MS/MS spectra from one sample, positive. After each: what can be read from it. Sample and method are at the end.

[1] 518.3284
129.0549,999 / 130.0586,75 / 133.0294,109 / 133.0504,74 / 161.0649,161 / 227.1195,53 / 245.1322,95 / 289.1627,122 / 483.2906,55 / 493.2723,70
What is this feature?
Fragments with one fitting formula: 129.0549 C6H9O3+. RT 2.9 min.

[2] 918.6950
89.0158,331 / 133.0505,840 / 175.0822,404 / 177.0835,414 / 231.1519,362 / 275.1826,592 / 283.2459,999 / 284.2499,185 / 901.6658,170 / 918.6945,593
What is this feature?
Neutral losses: NH3 to 901.6658. RT 5.0 min.

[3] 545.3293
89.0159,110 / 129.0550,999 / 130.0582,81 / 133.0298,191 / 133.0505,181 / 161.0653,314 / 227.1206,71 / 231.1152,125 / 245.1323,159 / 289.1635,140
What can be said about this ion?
Fragments with one fitting formula: 129.0550 C6H9O3+. RT 2.9 min.

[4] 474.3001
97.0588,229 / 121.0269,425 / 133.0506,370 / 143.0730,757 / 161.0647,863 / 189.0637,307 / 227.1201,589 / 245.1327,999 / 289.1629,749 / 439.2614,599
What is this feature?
Neutral losses: H2O + NH3 to 439.2614. RT 3.0 min.

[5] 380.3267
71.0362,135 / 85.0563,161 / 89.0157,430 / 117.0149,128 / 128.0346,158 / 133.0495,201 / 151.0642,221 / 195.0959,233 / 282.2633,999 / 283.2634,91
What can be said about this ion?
Fragments with one fitting formula: 128.0346 C5H6NO3+. RT 3.8 min.

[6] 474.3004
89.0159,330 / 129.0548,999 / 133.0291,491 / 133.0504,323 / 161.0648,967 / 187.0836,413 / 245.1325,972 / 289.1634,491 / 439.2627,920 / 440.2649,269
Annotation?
Neutral losses: H2O + NH3 to 439.2627. Fragments with one fitting formula: 129.0548 C6H9O3+. RT 2.9 min.

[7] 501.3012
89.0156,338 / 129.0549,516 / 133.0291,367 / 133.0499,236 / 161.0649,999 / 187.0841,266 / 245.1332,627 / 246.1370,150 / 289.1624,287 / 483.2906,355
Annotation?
Neutral losses: H2O to 483.2906. Fragments with one fitting formula: 129.0549 C6H9O3+. RT 2.9 min.

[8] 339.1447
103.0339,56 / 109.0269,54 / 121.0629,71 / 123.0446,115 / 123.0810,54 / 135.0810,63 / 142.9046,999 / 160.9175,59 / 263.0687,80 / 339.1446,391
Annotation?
Fragments with one fitting formula: 135.0810 C9H11O+, 123.0810 C8H11O+. RT 5.0 min.

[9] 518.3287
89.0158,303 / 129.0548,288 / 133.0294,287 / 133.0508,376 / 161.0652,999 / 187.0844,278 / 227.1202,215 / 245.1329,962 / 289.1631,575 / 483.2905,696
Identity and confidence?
Neutral losses: H2O + NH3 to 483.2905. Fragments with one fitting formula: 129.0548 C6H9O3+. RT 2.9 min.

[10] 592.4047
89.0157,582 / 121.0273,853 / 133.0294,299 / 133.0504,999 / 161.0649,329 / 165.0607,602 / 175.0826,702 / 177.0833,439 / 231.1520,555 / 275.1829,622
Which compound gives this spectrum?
Unknown. RT 3.0 min.

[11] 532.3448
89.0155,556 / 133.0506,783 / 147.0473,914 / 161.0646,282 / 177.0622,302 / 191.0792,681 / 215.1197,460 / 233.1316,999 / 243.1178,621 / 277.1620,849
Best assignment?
Not annotated. RT 3.1 min.

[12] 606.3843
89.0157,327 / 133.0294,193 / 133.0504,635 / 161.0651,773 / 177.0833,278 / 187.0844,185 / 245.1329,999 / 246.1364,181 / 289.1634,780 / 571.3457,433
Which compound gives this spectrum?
Neutral losses: H2O + NH3 to 571.3457. RT 2.9 min.

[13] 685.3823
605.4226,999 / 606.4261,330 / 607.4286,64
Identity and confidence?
C30H62NaO13S+; most likely C30H62O13S as [M+Na]+. No structure assigned. Confidence 0.78. RT 5.3 min.
Peak formulas, by exact mass: 605.4226 = C30H62NaO10+ (SO3 lost)
Ranked candidates for C30H62O13S [M+Na]+: CCCCCCCCCCCCOCCOCCOCCOCCOCCOCCOCCOCCOCCOS(=O)(=O)O 0.48; not listed 0.52

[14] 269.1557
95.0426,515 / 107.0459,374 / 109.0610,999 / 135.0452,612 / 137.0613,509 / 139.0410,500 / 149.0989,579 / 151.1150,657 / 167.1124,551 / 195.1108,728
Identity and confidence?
No confident match or formula. RT 3.3 min.

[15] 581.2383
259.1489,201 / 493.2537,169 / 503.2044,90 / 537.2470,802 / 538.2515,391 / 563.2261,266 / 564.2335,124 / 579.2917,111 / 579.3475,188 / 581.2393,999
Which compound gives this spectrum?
Neutral losses: H2O to 563.2261, CO2 to 537.2470. RT 3.7 min.

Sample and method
Organism: Pseudo-nitzschia multistriata
Instrument: impact HD
Preparation in this study: Cells dried and extracted with methanol; supernatants extracted by C18 solid phase extraction and eluted with methanol. UPLC Kinetex C18 column, Bruker Maxis Impact Q-TOF, ESI positive mode.
Run details: extract: methanol; C18 solid phase extraction; material: culture supernatant (exometabolome)
Study: Pseudo-nitzschia multistriata
